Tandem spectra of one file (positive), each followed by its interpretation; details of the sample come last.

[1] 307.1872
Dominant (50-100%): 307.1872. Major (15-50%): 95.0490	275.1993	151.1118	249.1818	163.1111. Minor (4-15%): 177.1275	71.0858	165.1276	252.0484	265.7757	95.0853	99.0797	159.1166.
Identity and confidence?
Low-mass fragments fit 165.1276 C11H17O+, 151.1118 C10H15O+, 95.0853 C7H11+, 95.0490 C6H7O+, 71.0858 C5H11+. It comes off at 5.5 min.

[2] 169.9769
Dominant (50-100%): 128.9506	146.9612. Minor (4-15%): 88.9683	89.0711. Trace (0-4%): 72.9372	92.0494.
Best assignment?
Reads as inorganic or metal-containing ion. (p = 0.80). It comes off at 5.5 min.

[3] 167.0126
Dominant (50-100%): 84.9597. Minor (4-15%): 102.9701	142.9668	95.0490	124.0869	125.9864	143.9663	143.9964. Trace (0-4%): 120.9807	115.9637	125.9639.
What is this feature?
Reads as inorganic or metal-containing ion. (p = 0.80). It comes off at 5.6 min.

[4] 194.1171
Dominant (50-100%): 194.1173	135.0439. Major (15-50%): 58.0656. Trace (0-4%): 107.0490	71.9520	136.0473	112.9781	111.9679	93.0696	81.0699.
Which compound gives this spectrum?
Tentatively (4-carboxyphenyl)methyl-trimethylazanium, C[N+](C)(C)Cc1ccc(C(=O)O)cc1 (C11H16NO2, [M]+). (p = 0.57). It comes off at 5.6 min.
Structure candidates for C11H16NO2 [M]+, most likely first: (4-carboxyphenyl)methyl-trimethylazanium, C[N+](C)(C)Cc1ccc(C(=O)O)cc1 0.57; (3-carboxyphenyl)methyl-trimethylazanium, C[N+](C)(C)Cc1cccc(C(=O)O)c1 0.06; other 0.37
Annotated peaks: 194.1173 C11H16NO2+ (precursor); 135.0439 C8H7O2+ loss of C3H9N; 107.0490 C7H7O+ loss of C4H9NO; 58.0656 C3H8N+

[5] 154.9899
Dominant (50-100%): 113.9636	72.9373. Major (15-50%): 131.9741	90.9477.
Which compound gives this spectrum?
Reads as inorganic or metal-containing ion. (p = 0.80). It comes off at 5.6 min.

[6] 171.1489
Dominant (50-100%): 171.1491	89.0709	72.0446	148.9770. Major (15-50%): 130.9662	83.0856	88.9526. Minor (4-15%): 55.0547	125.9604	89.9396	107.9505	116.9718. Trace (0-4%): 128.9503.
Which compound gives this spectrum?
Tentatively 3-Cyclohexyl-1,1-dimethylurea, CN(C)C(=O)NC1CCCCC1 (C9H18N2O, [M+H]+). (p = 0.59). It comes off at 5.7 min.
Structure candidates for C9H18N2O [M+H]+, most likely first: 3-Cyclohexyl-1,1-dimethylurea, CN(C)C(=O)NC1CCCCC1 0.59; other 0.41
Annotated peaks: 171.1491 C9H19N2O+ (precursor); 89.0709 C3H9N2O+ loss of C6H10; 83.0856 C6H11+ loss of C3H8N2O; 72.0446 C3H6NO+ loss of C6H13N; 55.0547 C4H7+

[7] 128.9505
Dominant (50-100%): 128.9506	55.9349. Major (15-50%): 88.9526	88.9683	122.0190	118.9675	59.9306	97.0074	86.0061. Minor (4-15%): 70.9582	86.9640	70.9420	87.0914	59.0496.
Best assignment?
Reads as inorganic or metal-containing ion. (p = 0.80). It comes off at 5.7 min.

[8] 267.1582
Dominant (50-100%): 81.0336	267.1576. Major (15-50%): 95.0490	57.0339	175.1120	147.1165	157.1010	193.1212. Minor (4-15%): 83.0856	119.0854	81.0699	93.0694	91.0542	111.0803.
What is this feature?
Likely formula C15H22O4 ([M+H]+, ion C15H23O4+). (p = 0.72). It comes off at 5.7 min.
Structure candidates for C15H22O4 [M+H]+, most likely first: O=C(CCCCCCCc1ccco1)OCC1CO1 (in silico) 0.14; other 0.86
Annotated peaks: 267.1576 C15H23O4+ (precursor); 175.1120 C12H15O+ loss of C3H8O3; 157.1010 C12H13+; 147.1165 C11H15+; 119.0854 C9H11+; 111.0803 C7H11O+; 95.0490 C6H7O+; 93.0694 C7H9+; 91.0542 C7H7+; 83.0856 C6H11+; 81.0699 C6H9+; 81.0336 C5H5O+; 57.0339 C3H5O+

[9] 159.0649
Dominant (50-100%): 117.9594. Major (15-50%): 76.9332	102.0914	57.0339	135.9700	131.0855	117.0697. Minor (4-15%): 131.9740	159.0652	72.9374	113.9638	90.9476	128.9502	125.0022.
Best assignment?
Best ion formula, uncertain: C7H11O4+. A better scan would help confirm this. Much of the strong signal is not assigned to this ion. It comes off at 5.7 min.

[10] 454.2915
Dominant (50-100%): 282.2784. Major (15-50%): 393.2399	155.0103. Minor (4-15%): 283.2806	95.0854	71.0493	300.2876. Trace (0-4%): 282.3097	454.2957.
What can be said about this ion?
Likely the lipid LPE 16:0 (C21H44NO7P, [M+H]+). (p = 0.82). It comes off at 5.7 min.
Annotated peaks: 454.2957 C21H45NO7P+ (precursor); 393.2399 C19H38O6P+ loss of C2H7NO; 282.2784 C18H36NO+; 155.0103 C3H8O5P+; 95.0854 C7H11+; 71.0493 C4H7O+

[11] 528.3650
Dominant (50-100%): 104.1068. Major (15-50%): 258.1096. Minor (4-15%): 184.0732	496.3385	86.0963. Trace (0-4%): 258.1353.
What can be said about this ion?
Low-mass fragments fit 104.1068 C5H14NO+, 86.0963 C5H12N+. Commonly read as 104.1068 (choline), though other structures fit. It comes off at 5.7 min.

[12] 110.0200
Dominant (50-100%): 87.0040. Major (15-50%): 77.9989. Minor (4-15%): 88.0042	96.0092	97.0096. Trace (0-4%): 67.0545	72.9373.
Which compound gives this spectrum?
Probably not a sample metabolite as such: magnesium adduct ion, MgC2H4N3O+. A better scan would help confirm this. (p = 0.89). It comes off at 5.8 min.

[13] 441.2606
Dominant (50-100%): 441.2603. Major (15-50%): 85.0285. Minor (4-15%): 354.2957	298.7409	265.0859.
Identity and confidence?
Best ion formula, uncertain: C25H38NaO5+. (p = 0.54). It comes off at 5.9 min.
Structure candidates for C25H38O5 [M+Na]+, most likely first: Simvastatin, CCC(C)(C)C(=O)OC1CC(C)C=C2C=CC(C)C(CCC3CC(O)CC(=O)O3)C21 0.27; other 0.73
Annotated peaks: 441.2603 C25H38NaO5+ (precursor); 85.0285 C4H5O2+

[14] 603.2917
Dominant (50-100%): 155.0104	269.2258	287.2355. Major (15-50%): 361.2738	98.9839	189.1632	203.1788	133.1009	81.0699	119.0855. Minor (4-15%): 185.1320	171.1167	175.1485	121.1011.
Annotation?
Best ion formula, uncertain: C29H48O11P+. (p = 0.69). It comes off at 5.9 min.
Annotated peaks: 361.2738 C23H37O3+; 269.2258 C20H29+; 203.1788 C15H23+; 189.1632 C14H21+; 185.1320 C14H17+; 175.1485 C13H19+; 171.1167 C13H15+; 155.0104 C3H8O5P+; 133.1009 C10H13+; 121.1011 C9H13+; 119.0855 C9H11+; 98.9839 H4O4P+; 81.0699 C6H9+

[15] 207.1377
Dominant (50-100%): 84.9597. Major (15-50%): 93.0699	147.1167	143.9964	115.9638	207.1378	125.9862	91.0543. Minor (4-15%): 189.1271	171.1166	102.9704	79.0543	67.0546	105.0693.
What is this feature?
Composition C13H19O2+; not identified further. Much of the strong signal is not assigned to this ion. It comes off at 5.9 min.

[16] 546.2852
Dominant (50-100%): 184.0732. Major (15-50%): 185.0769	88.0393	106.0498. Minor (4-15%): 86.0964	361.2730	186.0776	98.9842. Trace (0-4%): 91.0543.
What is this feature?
Low-mass fragments fit 106.0498 C3H8NO3+, 88.0393 C3H6NO2+, 86.0964 C5H12N+. It comes off at 5.9 min.

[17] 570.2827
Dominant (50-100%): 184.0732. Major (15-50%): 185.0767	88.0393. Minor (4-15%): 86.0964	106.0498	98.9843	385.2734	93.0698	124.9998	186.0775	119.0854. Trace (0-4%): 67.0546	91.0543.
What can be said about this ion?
A weak lead: LPS 22:6, C28H44NO9P, [M+H]+. (p = 0.60). It comes off at 6.0 min.
Annotated peaks: 385.2734 C25H37O3+; 184.0732 C5H15NO4P+; 124.9998 C2H6O4P+; 119.0854 C9H11+; 106.0498 C3H8NO3+; 98.9843 H4O4P+; 93.0698 C7H9+; 88.0393 C3H6NO2+; 86.0964 C5H12N+

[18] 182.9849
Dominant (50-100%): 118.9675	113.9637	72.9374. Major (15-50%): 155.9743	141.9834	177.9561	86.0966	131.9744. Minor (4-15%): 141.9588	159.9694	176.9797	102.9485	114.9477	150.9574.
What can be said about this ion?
Reads as inorganic or metal-containing ion. (p = 0.80). It comes off at 6.0 min.

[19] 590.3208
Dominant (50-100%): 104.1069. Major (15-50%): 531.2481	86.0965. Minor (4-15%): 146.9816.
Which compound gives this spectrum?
A weak lead: LPC 22:6, C30H50NO7P, [M+Na]+. (p = 0.69). It comes off at 6.0 min.
Annotated peaks: 531.2481 C27H41NaO7P+ loss of C3H9N; 146.9816 C2H5NaO4P+; 104.1069 C5H14NO+; 86.0965 C5H12N+

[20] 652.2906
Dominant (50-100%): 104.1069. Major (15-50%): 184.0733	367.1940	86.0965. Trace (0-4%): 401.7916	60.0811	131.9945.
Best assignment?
Formula candidates: C39H42NO8+ (88% of fragment height). Low-mass fragments fit 104.1069 C5H14NO+, 86.0965 C5H12N+. Commonly read as 104.1069 (choline), though other structures fit. It comes off at 6.0 min.

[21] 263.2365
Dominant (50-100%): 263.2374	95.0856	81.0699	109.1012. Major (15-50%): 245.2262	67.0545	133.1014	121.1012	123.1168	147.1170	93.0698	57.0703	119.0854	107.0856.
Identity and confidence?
Composition C18H31O+; not identified further. (p = 1.00). It comes off at 6.1 min.
Annotated peaks: 263.2374 C18H31O+ (precursor); 245.2262 C18H29+ loss of H2O; 147.1170 C11H15+; 133.1014 C10H13+; 123.1168 C9H15+; 121.1012 C9H13+; 119.0854 C9H11+; 109.1012 C8H13+; 107.0856 C8H11+; 95.0856 C7H11+; 93.0698 C7H9+; 81.0699 C6H9+; 67.0545 C5H7+; 57.0703 C4H9+

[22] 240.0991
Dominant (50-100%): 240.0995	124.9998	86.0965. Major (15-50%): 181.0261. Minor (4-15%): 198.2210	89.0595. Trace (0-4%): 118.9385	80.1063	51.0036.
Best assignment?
Tentatively C[N+](C)(C)CCOP(=O)(O)OCCC=O or a related isomer (C8H19NO5P, [M]+). Class: Organic phosphoric acids and derivatives. (p = 0.50). It comes off at 6.1 min.
Structure candidates, most likely first: Glycero-3-phosphocholine, C[N+](C)(C)CCOP(=O)([O-])OCC(O)CO as [M+H-H2O]+ 0.30; C[N+](C)(C)CCOP(=O)(O)OCCC=O as [M]+ 0.21; C[N+](C)(C)CCOP(=O)([O-])OCC1CO1 as [M+H]+ 0.06; 2-oxopropyl 2-(trimethylazaniumyl)ethyl phosphate, CC(=O)COP(=O)([O-])OCC[N+](C)(C)C as [M]+ 0.06; other 0.37
Annotated peaks: 240.0995 C8H19NO5P+ (precursor); 181.0261 C5H10O5P+ loss of C3H9N; 124.9998 C2H6O4P+; 89.0595 C4H9O2+; 86.0965 C5H12N+

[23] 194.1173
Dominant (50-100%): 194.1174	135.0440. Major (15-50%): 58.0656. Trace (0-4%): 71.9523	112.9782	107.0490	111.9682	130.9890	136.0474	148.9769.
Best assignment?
Tentatively (4-carboxyphenyl)methyl-trimethylazanium, C[N+](C)(C)Cc1ccc(C(=O)O)cc1 (C11H16NO2, [M]+). (p = 0.57). It comes off at 6.1 min.
Structure candidates for C11H16NO2 [M]+, most likely first: (4-carboxyphenyl)methyl-trimethylazanium, C[N+](C)(C)Cc1ccc(C(=O)O)cc1 0.57; (3-carboxyphenyl)methyl-trimethylazanium, C[N+](C)(C)Cc1cccc(C(=O)O)c1 0.06; other 0.37
Annotated peaks: 194.1174 C11H16NO2+ (precursor); 135.0440 C8H7O2+ loss of C3H9N; 107.0490 C7H7O+ loss of C4H9NO; 58.0656 C3H8N+

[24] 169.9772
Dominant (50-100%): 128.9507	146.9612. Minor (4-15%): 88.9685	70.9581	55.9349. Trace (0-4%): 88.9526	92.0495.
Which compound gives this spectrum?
Reads as inorganic or metal-containing ion. (p = 0.80). It comes off at 6.1 min.

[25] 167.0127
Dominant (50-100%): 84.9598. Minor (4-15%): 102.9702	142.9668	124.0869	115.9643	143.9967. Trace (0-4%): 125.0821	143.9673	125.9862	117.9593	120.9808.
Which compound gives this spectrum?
Probably not a sample metabolite as such: calcium adduct ion, CaC5H7N2O2+. (p = 0.86). It comes off at 6.1 min.

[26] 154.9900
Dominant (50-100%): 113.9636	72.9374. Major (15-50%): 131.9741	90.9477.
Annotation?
Reads as inorganic or metal-containing ion. (p = 0.80). It comes off at 6.2 min.

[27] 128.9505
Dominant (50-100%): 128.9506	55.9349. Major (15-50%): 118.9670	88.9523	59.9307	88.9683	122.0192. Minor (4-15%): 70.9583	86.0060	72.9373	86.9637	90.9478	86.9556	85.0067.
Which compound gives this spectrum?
Reads as inorganic or metal-containing ion. (p = 0.80). It comes off at 6.2 min.

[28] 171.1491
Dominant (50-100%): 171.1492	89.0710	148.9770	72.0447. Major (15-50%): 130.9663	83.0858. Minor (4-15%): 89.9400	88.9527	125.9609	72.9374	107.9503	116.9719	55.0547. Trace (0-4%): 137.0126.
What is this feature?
Tentatively 3-Cyclohexyl-1,1-dimethylurea, CN(C)C(=O)NC1CCCCC1 (C9H18N2O, [M+H]+). (p = 0.59). It comes off at 6.2 min.
Structure candidates for C9H18N2O [M+H]+, most likely first: 3-Cyclohexyl-1,1-dimethylurea, CN(C)C(=O)NC1CCCCC1 0.59; other 0.41
Annotated peaks: 171.1492 C9H19N2O+ (precursor); 89.0710 C3H9N2O+ loss of C6H10; 83.0858 C6H11+ loss of C3H8N2O; 72.0447 C3H6NO+ loss of C6H13N; 55.0547 C4H7+

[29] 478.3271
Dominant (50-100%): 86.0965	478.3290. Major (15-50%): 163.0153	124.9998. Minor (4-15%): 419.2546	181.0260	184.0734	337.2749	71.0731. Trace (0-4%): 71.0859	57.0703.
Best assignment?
Likely the lipid LPC 16:0 (C24H50NO7P, [M+H-H2O]+). (p = 0.82). It comes off at 6.2 min.
Annotated peaks: 478.3290 C24H49NO6P+ (precursor); 419.2546 C21H40O6P+ loss of C3H9N; 184.0734 C5H15NO4P+; 181.0260 C5H10O5P+; 163.0153 C5H8O4P+; 124.9998 C2H6O4P+; 86.0965 C5H12N+

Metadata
Source: Mus musculus
MS platform: Q Exactive
Preparation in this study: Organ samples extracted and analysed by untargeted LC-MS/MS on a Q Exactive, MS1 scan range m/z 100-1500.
Sex: female
Material: heart
Study: ABX 3D Mouse Plates 22-28
Accession: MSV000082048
